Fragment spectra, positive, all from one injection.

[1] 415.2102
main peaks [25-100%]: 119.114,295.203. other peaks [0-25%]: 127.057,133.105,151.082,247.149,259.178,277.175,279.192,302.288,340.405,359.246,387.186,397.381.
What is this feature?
Tentative composition C24H31O6+. A better scan would help confirm this. Much of the strong signal is not assigned to this ion. Elutes at 696 s.

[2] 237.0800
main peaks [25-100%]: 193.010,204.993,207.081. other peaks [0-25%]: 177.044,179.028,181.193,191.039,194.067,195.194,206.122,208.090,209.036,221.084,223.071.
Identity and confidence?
Likely siloxane background ion. A better scan would help confirm this. (p = 0.89). Elutes at 696 s.

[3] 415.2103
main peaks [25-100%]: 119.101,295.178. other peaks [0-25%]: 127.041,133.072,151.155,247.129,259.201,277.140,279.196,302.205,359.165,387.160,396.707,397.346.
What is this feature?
Tentative composition C24H31O6+. A better scan would help confirm this. Much of the strong signal is not assigned to this ion. Elutes at 694 s.

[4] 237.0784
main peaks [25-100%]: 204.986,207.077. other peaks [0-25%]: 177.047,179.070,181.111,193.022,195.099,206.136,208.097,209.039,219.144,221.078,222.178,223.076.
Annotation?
Likely siloxane background ion. A better scan would help confirm this. (p = 0.93). Elutes at 694 s.

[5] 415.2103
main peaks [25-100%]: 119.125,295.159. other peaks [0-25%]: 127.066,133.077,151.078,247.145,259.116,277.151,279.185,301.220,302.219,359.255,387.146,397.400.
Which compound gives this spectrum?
Tentative composition C24H31O6+. A better scan would help confirm this. Much of the strong signal is not assigned to this ion. Elutes at 694 s.

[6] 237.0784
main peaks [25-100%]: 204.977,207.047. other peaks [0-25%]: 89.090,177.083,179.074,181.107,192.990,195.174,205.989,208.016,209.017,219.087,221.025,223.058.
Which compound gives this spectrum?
Likely siloxane background ion. A better scan would help confirm this. (p = 0.93). Elutes at 695 s.

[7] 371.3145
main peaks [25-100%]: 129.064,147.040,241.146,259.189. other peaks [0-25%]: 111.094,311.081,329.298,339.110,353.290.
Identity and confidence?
Tentative composition C22H43O4+. A better scan would help confirm this. Much of the strong signal is not assigned to this ion. Elutes at 696 s.

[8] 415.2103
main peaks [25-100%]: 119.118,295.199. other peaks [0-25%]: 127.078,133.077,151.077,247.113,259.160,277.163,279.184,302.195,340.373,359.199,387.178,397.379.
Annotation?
Tentative composition C24H31O6+. A better scan would help confirm this. Much of the strong signal is not assigned to this ion. Elutes at 695 s.

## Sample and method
Organism: Homo sapiens
Instrument: LTQ Orbitrap Velos (Thermo Scientific)
Run details: material: maternal plasma
Data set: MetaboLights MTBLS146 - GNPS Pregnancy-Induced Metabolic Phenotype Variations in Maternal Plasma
Keywords: Homo sapiens
